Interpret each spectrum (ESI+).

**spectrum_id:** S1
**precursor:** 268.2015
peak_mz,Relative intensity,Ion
250.1907,1000,C14H24N3O+ (loss of H2O)
142.0975,372,C6H12N3O+
125.0718,302,C6H9N2O+
124.0865,272,C6H10N3+
268.1996,202,C14H26N3O2+ (precursor)
251.1939,179,
107.0605,133,C6H7N2+
95.0590,110,
126.0727,88,
120.0802,52,C8H10N+
109.1004,50,C8H13+
252.1957,45,
Tentatively CCCCCCCC(=O)NC(CO)Cc1cnc[nH]1 (C14H25N3O2, [M+H]+). Observed at 2.7 min.
Candidates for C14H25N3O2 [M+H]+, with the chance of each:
- CCCCCCCC(=O)NC(CO)Cc1cnc[nH]1: 0.62
- something else: 0.38

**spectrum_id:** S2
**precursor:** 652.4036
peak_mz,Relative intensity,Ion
255.2107,1000,C19H27+
435.2721,661,C25H39O6+
574.3709,557,
135.0806,402,C9H11O+
273.2204,232,C19H29O+
161.1318,219,C12H17+
592.3812,193,C33H54NO8+ (loss of C2H4O2)
575.3739,172,
605.3663,164,C34H53O9+ (loss of CH5NO)
563.3566,145,C32H51O8+ (loss of C3H7NO2)
147.0797,144,C10H11O+
256.2134,140,
436.2761,134,
149.0968,122,C10H13O+
557.3469,117,C33H49O7+ (loss of C2H9NO3)
147.1159,112,C11H15+
133.0994,86,
430.3282,85,
545.3453,79,C32H49O7+
148.1233,78,
652.3991,78,C35H58NO10+ (precursor)
412.3216,74,C27H42NO2+
431.3393,70,
145.0990,70,
159.1190,69,
282.1450,69,
606.3699,68,
254.1486,66,
Tentative composition C35H58NO10+. Observed at 3.0 min.
Candidates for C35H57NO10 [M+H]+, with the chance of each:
- CC(=O)OC1CC(CO)CNC12OC1CC3C4CCC5CC(OC6OC(CO)C(O)C(O)C6O)CCC5(C)C4CCC3(C)C1C2C (in silico): 0.13
- something else: 0.87

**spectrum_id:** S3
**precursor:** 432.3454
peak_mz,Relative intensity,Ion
414.3363,1000,C27H44NO2+ (loss of H2O)
415.3382,300,
273.2185,175,
432.3444,73,C27H46NO3+ (precursor)
274.2223,47,
112.0753,46,C6H10NO+
416.3408,44,
161.1316,43,C12H17+
C27H46NO3+; most likely C27H45NO3 as [M+H]+. No structure assigned. Class: Steroids and steroid derivatives. This scan alone may not settle the call. Observed at 3.0 min.
Candidates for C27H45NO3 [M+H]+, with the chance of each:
- CC1CNC2(OC3CC4C5CCC6CC(O)CCC6(C)C5CCC4(C)C3C2C)C(O)C1: 0.16
- Peimine, CC1CCC2N(C1)CC1C3CC4C(CC(O)C5CC(O)CCC54C)C3CCC1C2(C)O: 0.08
- CC1CNC2C(C)C3C(CC4C5CCC6CC(O)CCC6(C)C5CCC43C)OC2(O)C1: 0.08
- CC1CNC2(CC1O)OC1CC3C4CCC5CC(O)CCC5(C)C4CCC3(C)C1C2C: 0.04
- something else: 0.64

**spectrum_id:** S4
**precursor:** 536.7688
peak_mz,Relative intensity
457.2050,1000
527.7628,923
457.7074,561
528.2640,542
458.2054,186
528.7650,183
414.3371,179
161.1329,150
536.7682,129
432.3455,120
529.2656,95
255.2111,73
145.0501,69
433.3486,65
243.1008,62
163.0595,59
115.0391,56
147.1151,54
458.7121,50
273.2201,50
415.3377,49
Small ions: 161.1329 C12H17+, 115.0391 C5H7O3+. Observed at 3.0 min.

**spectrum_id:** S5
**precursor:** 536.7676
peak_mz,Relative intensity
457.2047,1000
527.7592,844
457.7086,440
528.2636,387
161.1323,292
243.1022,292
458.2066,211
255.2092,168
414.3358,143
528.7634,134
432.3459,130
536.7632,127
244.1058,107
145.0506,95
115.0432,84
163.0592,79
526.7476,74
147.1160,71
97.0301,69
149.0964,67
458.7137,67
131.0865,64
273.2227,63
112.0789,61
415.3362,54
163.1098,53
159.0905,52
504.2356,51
Small ions: 161.1323 C12H17+, 131.0865 C10H11+. Observed at 3.1 min.

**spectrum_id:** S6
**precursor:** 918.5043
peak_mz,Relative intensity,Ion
918.5030,1000,C45H76NO18+ (precursor)
162.1280,493,C11H16N+
900.4938,369,C45H74NO17+ (loss of H2O)
140.1073,215,C8H14NO+
901.4960,178,
145.0507,107,
882.4805,79,C45H72NO16+ (loss of 2 H2O)
902.5042,58,
789.9876,50,
314.1687,49,
414.3362,47,C27H44NO2+
163.1292,45,
432.3450,41,
163.0615,38,
166.1212,38,
255.2085,38,
187.1063,37,
127.0400,36,C6H7O3+
883.4875,36,
443.2124,32,C18H35O12+
109.0277,31,C6H5O2+
576.3884,30,C33H54NO7+
396.3266,29,C27H42NO+
415.3367,27,C31H43+
141.1117,26,
112.1122,26,C7H14N+
148.1121,26,C10H14N+
215.1045,26,
Tentative composition C45H76NO18+. Observed at 3.1 min.

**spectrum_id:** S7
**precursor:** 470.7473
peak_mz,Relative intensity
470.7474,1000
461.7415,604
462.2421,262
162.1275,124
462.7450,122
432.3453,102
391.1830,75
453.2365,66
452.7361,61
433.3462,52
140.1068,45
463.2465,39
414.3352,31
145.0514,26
Neutral losses: H2O to 452.7361. Small ions: 162.1275 C11H16N+. Observed at 3.2 min.

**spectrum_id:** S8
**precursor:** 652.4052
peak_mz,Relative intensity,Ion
592.3831,1000,C33H54NO8+ (loss of C2H4O2)
255.2103,492,C19H27+
652.4037,471,C35H58NO10+ (precursor)
593.3857,358,
574.3727,277,C33H52NO7+ (loss of C2H6O3)
545.3461,222,C32H49O7+
435.2723,186,C25H39O6+
634.3926,155,C35H56NO9+ (loss of H2O)
575.3732,97,
161.1317,91,C12H17+
256.2139,79,
161.0968,78,C11H13O+
594.3883,76,
273.2206,69,C19H29O+
121.0646,69,C8H9O+
546.3483,63,
635.3919,62,
436.2760,55,
147.1158,53,C11H15+
178.1215,52,C11H16NO+
165.0908,51,C10H13O2+
C35H58NO10+; most likely C35H57NO10 as [M+H]+. No structure assigned. Observed at 3.2 min.
Candidates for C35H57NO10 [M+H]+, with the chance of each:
- CC(=O)OC1CC(CO)CNC12OC1CC3C4CCC5CC(OC6OC(CO)C(O)C(O)C6O)CCC5(C)C4CCC3(C)C1C2C (in silico): 0.21
- something else: 0.79

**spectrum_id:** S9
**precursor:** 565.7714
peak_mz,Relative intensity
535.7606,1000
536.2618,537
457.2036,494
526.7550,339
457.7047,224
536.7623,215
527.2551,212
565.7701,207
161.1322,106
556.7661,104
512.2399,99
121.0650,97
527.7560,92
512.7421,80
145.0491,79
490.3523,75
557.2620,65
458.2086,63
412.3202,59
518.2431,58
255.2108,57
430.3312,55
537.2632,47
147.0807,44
Neutral losses: CH2O to 535.7606. Small ions: 161.1322 C12H17+. Observed at 3.2 min.

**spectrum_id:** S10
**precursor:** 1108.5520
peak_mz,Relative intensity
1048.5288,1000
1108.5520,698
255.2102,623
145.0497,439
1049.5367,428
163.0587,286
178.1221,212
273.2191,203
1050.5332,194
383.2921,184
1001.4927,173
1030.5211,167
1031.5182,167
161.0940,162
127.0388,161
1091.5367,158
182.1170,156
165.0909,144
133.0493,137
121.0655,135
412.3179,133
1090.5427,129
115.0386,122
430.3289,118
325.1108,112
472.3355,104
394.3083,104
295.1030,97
Neutral losses: H2O to 1090.5427, C2H4O2 to 1048.5288. Small ions: 121.0655 C8H9O+, 115.0386 C5H7O3+. Observed at 3.2 min.

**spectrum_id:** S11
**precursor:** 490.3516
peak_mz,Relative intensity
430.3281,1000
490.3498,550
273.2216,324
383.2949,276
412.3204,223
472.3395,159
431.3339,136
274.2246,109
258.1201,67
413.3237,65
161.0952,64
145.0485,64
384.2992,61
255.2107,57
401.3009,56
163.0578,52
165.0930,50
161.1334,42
C29H48NO5+; most likely C29H47NO5 as [M+H]+. No structure assigned. Observed at 3.2 min.

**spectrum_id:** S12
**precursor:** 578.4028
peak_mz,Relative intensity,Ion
578.4036,1000,C33H56NO7+ (precursor)
255.2099,140,C19H27+
560.3942,74,C33H54NO6+ (loss of H2O)
435.2742,55,C25H39O6+
161.1318,40,C12H17+
256.2139,34,
561.3950,33,
273.2182,26,
436.2753,24,
576.3873,23,
147.1179,21,C11H15+
114.0918,17,C6H12NO+
145.1005,16,C11H13+
263.1372,14,
159.1174,14,C12H15+
562.3981,14,
127.0398,13,C6H7O3+
215.1851,11,
121.1033,11,
151.1121,11,C10H15O+
Likely CC1CCC2(NC1)OC1CC3C4CCC5CC(OC6OC(CO)C(O)C(O)C6O)CCC5(C)C4CCC3(C)C1C2C or a close isomer (C33H55NO7, [M+H]+). Observed at 3.2 min.
Candidates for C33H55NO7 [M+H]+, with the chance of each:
- CC1CCC2(NC1)OC1CC3C4CCC5CC(OC6OC(CO)C(O)C(O)C6O)CCC5(C)C4CCC3(C)C1C2C: 0.70
- something else: 0.30

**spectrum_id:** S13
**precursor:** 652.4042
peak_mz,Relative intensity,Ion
592.3825,1000,C33H54NO8+ (loss of C2H4O2)
255.2107,443,C19H27+
652.4053,383,C35H58NO10+ (precursor)
593.3862,310,
574.3710,286,
435.2740,231,C25H39O6+
545.3468,201,C32H49O7+
161.1327,177,C12H17+
575.3754,163,C30H55O10+ (loss of C5H3N)
634.3904,149,
256.2145,108,
165.0912,103,C10H13O2+
121.0656,98,C8H9O+
159.1165,90,C12H15+
273.2199,81,C19H29O+
594.3888,77,
546.3509,73,
635.3920,72,
161.0960,70,C11H13O+
147.1182,69,
576.3807,69,
182.1176,68,C10H16NO2+
147.0801,61,C10H11O+
436.2719,59,C24H38NO6+
159.0876,55,
156.1004,48,
135.0787,42,
C35H58NO10+; most likely C35H57NO10 as [M+H]+. No structure assigned. Observed at 3.2 min.
Candidates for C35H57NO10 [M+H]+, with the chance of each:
- CC(=O)OC1CC(CO)CNC12OC1CC3C4CCC5CC(OC6OC(CO)C(O)C(O)C6O)CCC5(C)C4CCC3(C)C1C2C (in silico): 0.21
- something else: 0.79

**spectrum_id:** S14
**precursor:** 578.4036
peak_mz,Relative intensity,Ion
578.4030,1000,C33H56NO7+ (precursor)
255.2097,171,C19H27+
560.3931,104,C33H54NO6+ (loss of H2O)
435.2709,58,
561.3976,57,
161.1317,57,C12H17+
576.3849,48,
256.2160,41,
159.1165,39,C12H15+
114.0918,33,C6H12NO+
263.1391,31,
436.2709,30,C24H38NO6+
273.2195,30,C19H29O+
147.1159,29,C11H15+
126.1280,29,C8H16N+
351.0861,27,
143.1192,23,
133.0984,22,
173.1306,19,
474.3588,19,C29H48NO4+
Tentatively CC1CCC2(NC1)OC1CC3C4CCC5CC(OC6OC(CO)C(O)C(O)C6O)CCC5(C)C4CCC3(C)C1C2C or a related isomer (C33H55NO7, [M+H]+). Observed at 3.2 min.
Candidates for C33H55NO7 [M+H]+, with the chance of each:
- CC1CCC2(NC1)OC1CC3C4CCC5CC(OC6OC(CO)C(O)C(O)C6O)CCC5(C)C4CCC3(C)C1C2C: 0.70
- something else: 0.30

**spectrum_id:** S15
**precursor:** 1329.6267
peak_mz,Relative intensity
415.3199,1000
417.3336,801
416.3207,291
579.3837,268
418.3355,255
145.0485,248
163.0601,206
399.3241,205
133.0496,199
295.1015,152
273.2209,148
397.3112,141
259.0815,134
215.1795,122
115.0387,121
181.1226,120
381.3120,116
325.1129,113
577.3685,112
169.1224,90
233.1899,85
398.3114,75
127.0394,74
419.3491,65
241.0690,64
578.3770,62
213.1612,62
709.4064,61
Small ions: 127.0394 C6H7O3+, 115.0387 C5H7O3+. Observed at 3.4 min.

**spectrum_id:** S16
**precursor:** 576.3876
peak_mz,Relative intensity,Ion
576.3884,1000,C33H54NO7+ (precursor)
253.1944,105,C19H25+
558.3768,73,C33H52NO6+ (loss of H2O)
271.2026,39,
157.1013,31,C12H13+
114.0923,29,C6H12NO+
254.1979,27,
559.3781,25,
272.2093,15,
560.3842,15,
147.1165,13,C11H15+
197.1320,13,C15H17+
543.2668,13,
126.1279,12,C8H16N+
145.0502,12,C6H9O4+
109.1017,12,C8H13+
159.1166,12,C12H15+
107.0856,11,C8H11+
472.7089,11,
433.2563,10,C25H37O6+
574.3717,10,
145.1014,9,C11H13+
213.1630,9,C16H21+
543.7693,9,
171.1168,9,C13H15+
121.1026,8,
472.2142,8,
473.2106,8,
Tentatively 3beta-{O-glucopyranosyloxy}-22alphaN-spirosol-5-ene, CC1CCC2(NC1)OC1CC3C4CC=C5CC(OC6OC(CO)C(O)C(O)C6O)CCC5(C)C4CCC3(C)C1C2C or a related isomer (C33H53NO7, [M+H]+). Observed at 3.4 min.
Candidates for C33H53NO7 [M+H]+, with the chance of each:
- 3beta-{O-glucopyranosyloxy}-22alphaN-spirosol-5-ene, CC1CCC2(NC1)OC1CC3C4CC=C5CC(OC6OC(CO)C(O)C(O)C6O)CCC5(C)C4CCC3(C)C1C2C: 0.55
- something else: 0.45

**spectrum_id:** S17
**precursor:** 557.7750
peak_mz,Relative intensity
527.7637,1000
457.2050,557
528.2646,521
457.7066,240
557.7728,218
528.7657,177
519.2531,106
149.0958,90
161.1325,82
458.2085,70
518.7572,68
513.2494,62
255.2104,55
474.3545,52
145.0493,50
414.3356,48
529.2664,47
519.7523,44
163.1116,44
Neutral losses: CH2O to 527.7637. Small ions: 161.1325 C12H17+. Observed at 3.4 min.

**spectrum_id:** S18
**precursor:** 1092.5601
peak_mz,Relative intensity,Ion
1032.5367,1000,C50H82NO21+ (loss of C2H4O2)
255.2109,594,C19H27+
1033.5404,515,C50H83NO21+•
1092.5576,411,C52H86NO23+ (precursor)
273.2206,365,C19H29O+
145.0500,362,C6H9O4+
163.0601,279,C6H11O5+
149.0960,256,C10H13O+
1034.5415,162,
414.3349,160,C27H44NO2+
127.0391,143,C6H7O3+
256.2143,120,
161.1329,101,C12H17+
166.1223,94,C10H16NO+
97.0292,94,C5H5O2+
163.1113,92,C11H15O+
133.0501,91,C5H9O4+
115.0390,86,C5H7O3+
274.2234,84,
435.2742,82,C25H39O6+
1074.5470,81,C52H84NO22+ (loss of H2O)
131.0852,79,C10H11+
474.3551,78,
576.3882,72,
180.1383,71,C11H18NO+
385.3081,67,C26H41O2+
295.1027,67,C11H19O9+
325.1121,64,C12H21O10+
Tentative composition C52H86NO23+. Observed at 3.4 min.
Candidates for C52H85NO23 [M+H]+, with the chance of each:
- CC(=O)OC1CC(C)CNC12OC1CC3C4CCC5CC(OC6OC(CO)C(OC7OC(CO)C(O)C(OC8OCC(O)C(O)C8O)C7OC7OC(CO)C(O)C(O)C7O)C(O)C6O)CCC5(C)C4CCC3(C)C1C2C: 0.40
- something else: 0.60

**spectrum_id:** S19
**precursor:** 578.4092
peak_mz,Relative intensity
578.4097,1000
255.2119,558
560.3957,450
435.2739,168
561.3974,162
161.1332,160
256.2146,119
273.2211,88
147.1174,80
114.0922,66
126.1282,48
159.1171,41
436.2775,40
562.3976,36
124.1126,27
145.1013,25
Small ions: 161.1332 C12H17+, 159.1171 C12H15+, 147.1174 C11H15+, 126.1282 C8H16N+, 114.0922 C6H12NO+. Observed at 3.5 min.

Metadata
Species: Solanum lycopersicum
Acquired on: maXis
Study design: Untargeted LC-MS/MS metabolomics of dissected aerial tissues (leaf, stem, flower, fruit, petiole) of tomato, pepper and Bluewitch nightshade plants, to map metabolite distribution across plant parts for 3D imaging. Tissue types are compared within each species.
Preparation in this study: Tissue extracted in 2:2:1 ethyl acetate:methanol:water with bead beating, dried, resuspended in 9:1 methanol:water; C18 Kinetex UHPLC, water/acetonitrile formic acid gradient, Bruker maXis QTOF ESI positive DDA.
Method: maXis QTOF, C18, positive mode
Title: 3D Nightshade MaXis
Keywords: Plant, Metabolomics, Untargeted Metabolomics, Nightshade
Repository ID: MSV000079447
